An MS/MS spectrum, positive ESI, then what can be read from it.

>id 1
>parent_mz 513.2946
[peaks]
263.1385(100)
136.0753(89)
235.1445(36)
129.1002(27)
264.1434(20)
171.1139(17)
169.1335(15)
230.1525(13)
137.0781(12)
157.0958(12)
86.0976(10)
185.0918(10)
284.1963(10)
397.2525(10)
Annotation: Low-mass fragments fit 169.1335 C9H17N2O+. Formula: undetermined. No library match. It comes off at 210 s.

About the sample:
Sample origin: Homo sapiens
Mass spectrometer: maXis
Sample metadata: clinical group: healthy; method: positive ESI, C18 RP-UPLC, maXis Impact, 5 uL injection; material: breast milk; extract: methanol-water (4:1)
